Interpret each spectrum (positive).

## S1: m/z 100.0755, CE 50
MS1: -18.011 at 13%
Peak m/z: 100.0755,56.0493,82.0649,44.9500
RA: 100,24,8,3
ion: C5H10NO+ (precursor),C3H6N+ (loss of C2H4O),C5H8N+ (loss of H2O),-
Result: Composition C5H10NO+; not identified further. (p = 1.00). Eluted at 859 s.
Structure candidates for C5H11NO2 [M+H-H2O]+, most likely first: 5-aminopentanoate, NCCCCC(=O)O (30%); none of these (70%)

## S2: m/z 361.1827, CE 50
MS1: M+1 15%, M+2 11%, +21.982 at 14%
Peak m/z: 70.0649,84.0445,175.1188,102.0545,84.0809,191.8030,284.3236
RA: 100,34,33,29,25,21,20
ion: C4H8N+,C4H6NO+,C6H15N4O2+ (loss of C7H10N2O4),C4H8NO2+,C5H10N+,-,-
Result: Likely formula C13H24N6O6 ([M+H]+, ion C13H25N6O6+). Class: Polypeptides. This scan alone may not settle the call. (p = 0.93). Eluted at 859 s.
Structure candidates for C13H24N6O6 [M+H]+, most likely first: GER, NCC(=O)NC(CCC(=O)O)C(=O)NC(CCCN=C(N)N)C(=O)O (44%); none of these (56%)

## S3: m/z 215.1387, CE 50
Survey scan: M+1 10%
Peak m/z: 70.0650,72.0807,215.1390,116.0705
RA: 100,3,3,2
ion: C4H8N+ (loss of C6H11NO3),-,C10H19N2O3+ (precursor),-
Result: Likely H-Pro-Val-OH, CC(C)C(NC(=O)C1CCCN1)C(=O)O or a close isomer (C10H18N2O3, [M+H]+). Class: Carboxylic acids and derivatives. (p = 0.78). Eluted at 859 s.
Structure candidates for C10H18N2O3 [M+H]+, most likely first: H-Pro-Val-OH, CC(C)C(NC(=O)C1CCCN1)C(=O)O (78%); none of these (22%)

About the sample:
Acquired on: Thermo Orbitrap Exploris 240
Run details: run type: pooled QC; material: Bacterial cells
Data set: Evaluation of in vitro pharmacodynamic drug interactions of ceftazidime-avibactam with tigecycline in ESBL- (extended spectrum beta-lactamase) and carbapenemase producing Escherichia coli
